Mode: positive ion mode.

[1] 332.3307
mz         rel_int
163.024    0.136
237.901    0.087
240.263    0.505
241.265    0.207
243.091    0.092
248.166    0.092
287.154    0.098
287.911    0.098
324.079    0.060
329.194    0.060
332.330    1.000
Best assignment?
Best ion formula, uncertain: C23H42N+. RT = 14.6 min

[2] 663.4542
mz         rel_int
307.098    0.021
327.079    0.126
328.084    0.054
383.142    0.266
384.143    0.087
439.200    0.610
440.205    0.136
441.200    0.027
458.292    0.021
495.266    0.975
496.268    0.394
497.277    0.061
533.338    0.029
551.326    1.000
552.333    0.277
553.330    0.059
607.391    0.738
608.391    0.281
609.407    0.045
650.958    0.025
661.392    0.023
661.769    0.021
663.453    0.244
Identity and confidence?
[M+H]+ of C42H63O4P; best candidate, uncertain: Tris(2,4-di-tert-butylphenyl)phosphate, CC(C)(C)c1ccc(OP(=O)(Oc2ccc(C(C)(C)C)cc2C(C)(C)C)Oc2ccc(C(C)(C)C)cc2C(C)(C)C)c(C(C)(C)C)c1. RT = 16.3 min

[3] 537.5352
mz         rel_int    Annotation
281.295    0.164      C18H37N2+
282.280    1.000      C18H36NO+
283.283    0.155
284.285    0.027
299.307    0.175      C18H39N2O+
300.304    0.033
537.534    0.068      C34H69N2O2+ (precursor)
Identity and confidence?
[M+H]+ of C34H68N2O2; a weak lead is N-[2-(hexadecanoylamino)ethyl]hexadecanamide, CCCCCCCCCCCCCCCC(=O)NCCNC(=O)CCCCCCCCCCCCCCC or something close to it. Likely class: Fatty Acyls. (p = 0.68). RT = 17.5 min.
Structure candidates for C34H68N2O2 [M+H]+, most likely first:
  0.68 N-[2-(hexadecanoylamino)ethyl]hexadecanamide, CCCCCCCCCCCCCCCC(=O)NCCNC(=O)CCCCCCCCCCCCCCC
  0.32 not listed

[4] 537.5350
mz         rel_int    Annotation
281.293    0.148
282.279    1.000      C18H36NO+
283.282    0.166
299.305    0.210      C18H39N2O+
300.306    0.032
537.534    0.051      C34H69N2O2+ (precursor)
Identity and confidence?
[M+H]+ of C34H68N2O2; a weak lead is N-[2-(hexadecanoylamino)ethyl]hexadecanamide, CCCCCCCCCCCCCCCC(=O)NCCNC(=O)CCCCCCCCCCCCCCC or something close to it. Likely class: Fatty Acyls. (p = 0.68). RT = 17.5 min.
Structure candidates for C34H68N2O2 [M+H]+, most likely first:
  0.68 N-[2-(hexadecanoylamino)ethyl]hexadecanamide, CCCCCCCCCCCCCCCC(=O)NCCNC(=O)CCCCCCCCCCCCCCC
  0.32 not listed

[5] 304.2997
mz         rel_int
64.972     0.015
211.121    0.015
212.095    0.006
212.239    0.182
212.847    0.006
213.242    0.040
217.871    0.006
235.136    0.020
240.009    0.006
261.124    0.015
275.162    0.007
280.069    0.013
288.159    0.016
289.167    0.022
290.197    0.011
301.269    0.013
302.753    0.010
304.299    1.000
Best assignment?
Best ion formula, uncertain: C21H38N+. RT = 18.0 min

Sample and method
Species: Cyanobacteria
Instrument: microTOF LC
Preparation in this study: Crude extracts and 75% and 100% MeOH fractions after C8 chromatography; analysed by LC-MS on a microTOF LC instrument.
Material: culture extract
Setting: freshwater
Method: microTOF LC
Title: Freshwater Cyanobacteria Crudes and Fractions University of Hawaii at Manoa
Tags: Freshwater Cyanobacteria
Accession: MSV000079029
